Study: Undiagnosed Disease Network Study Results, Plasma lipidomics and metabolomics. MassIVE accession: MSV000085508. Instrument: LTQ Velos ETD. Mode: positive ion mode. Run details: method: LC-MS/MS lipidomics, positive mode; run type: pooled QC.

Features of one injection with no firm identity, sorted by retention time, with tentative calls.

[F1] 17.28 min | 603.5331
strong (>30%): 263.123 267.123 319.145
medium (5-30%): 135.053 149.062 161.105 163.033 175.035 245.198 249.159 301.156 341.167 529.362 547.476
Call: Composition C39H71O4+; not identified further. A better scan would help confirm this.

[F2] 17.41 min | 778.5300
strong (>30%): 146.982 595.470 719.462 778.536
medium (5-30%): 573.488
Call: Tentative composition C42H78NNaO8P+. Class: Glycerophospholipids. Estimated probability 0.51.
Peak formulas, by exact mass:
- 146.982 = C2H5NaO4P+
- 573.488 = C37H65O4+
- 719.462 = C39H69NaO8P+ (loss of C3H9N)
- 778.536 = C42H78NNaO8P+ (precursor)

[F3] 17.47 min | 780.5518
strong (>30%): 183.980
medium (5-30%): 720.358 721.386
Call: A weak lead: PC 36:5, C44H78NO8P, [M+H]+. Estimated probability 0.66.

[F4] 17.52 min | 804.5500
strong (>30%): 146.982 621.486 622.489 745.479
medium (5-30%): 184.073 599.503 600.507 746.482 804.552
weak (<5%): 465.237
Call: A weak lead: PC 36:4, C44H80NO8P, [M+Na]+. Estimated probability 0.53.
Peak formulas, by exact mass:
- 146.982 = C2H5NaO4P+
- 465.237 = C23H39NaO6P+
- 599.503 = C39H67O4+
- 745.479 = C41H71NaO8P+ (loss of C3H9N)
- 804.552 = C44H80NNaO8P+ (precursor)

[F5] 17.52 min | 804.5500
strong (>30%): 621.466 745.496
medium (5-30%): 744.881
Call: Tentative composition C46H79NO8P+. Some main peaks are unassigned, so the spectrum may be mixed.

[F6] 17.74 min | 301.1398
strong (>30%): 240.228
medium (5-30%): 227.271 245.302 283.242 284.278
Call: Tentative composition C16H22NaO4+. A better scan would help confirm this.

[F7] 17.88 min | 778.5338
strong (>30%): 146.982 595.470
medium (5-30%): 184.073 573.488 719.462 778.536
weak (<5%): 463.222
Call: Tentative composition C42H78NNaO8P+. Class: Glycerophospholipids. Estimated probability 0.51.
Peak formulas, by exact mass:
- 146.982 = C2H5NaO4P+
- 463.222 = C23H37NaO6P+
- 573.488 = C37H65O4+
- 719.462 = C39H69NaO8P+ (loss of C3H9N)
- 778.536 = C42H78NNaO8P+ (precursor)

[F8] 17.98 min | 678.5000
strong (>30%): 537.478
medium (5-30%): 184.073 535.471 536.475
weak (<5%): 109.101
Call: Tentative composition C44H69ClNO2+. A better scan would help confirm this.

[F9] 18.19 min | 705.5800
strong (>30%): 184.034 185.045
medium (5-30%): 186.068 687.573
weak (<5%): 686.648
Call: Tentative composition C40H82O7P+. A better scan would help confirm this. Some main peaks are unassigned, so the spectrum may be mixed.

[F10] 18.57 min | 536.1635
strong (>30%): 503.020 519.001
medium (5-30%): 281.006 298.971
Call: Likely siloxane background ion. A better scan would help confirm this. Estimated probability 0.93.

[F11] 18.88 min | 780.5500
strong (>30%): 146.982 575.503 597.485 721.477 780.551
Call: Ion C42H80NNaO8P+, likely [M+Na]+ of C42H80NO8P; structure open. Class: Glycerophospholipids. Estimated probability 0.83.
Peak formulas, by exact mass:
- 146.982 = C2H5NaO4P+
- 575.503 = C37H67O4+
- 721.477 = C39H71NaO8P+ (loss of C3H9N)
- 780.551 = C42H80NNaO8P+ (precursor)

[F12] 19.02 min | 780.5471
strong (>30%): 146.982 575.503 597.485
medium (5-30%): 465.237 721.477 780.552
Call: Ion C42H80NNaO8P+, likely [M+Na]+ of C42H80NO8P; structure open. Class: Glycerophospholipids. Estimated probability 0.83.
Peak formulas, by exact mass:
- 146.982 = C2H5NaO4P+
- 465.237 = C23H39NaO6P+
- 575.503 = C37H67O4+
- 721.477 = C39H71NaO8P+ (loss of C3H9N)
- 780.552 = C42H80NNaO8P+ (precursor)

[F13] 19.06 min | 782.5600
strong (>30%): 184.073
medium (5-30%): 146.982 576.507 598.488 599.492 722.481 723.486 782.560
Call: Tentative composition C42H82NNaO8P+. Class: Glycerophospholipids. Estimated probability 0.64.
Peak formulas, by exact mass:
- 146.982 = C2H5NaO4P+
- 782.560 = C42H82NNaO8P+ (precursor)

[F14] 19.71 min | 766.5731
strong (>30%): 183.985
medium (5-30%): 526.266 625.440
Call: Composition C44H81NO7P+; not identified further. A better scan would help confirm this. Some main peaks are unassigned, so the spectrum may be mixed.

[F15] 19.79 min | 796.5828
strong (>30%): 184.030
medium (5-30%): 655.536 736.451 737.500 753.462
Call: Tentative composition C45H83NO8P+.
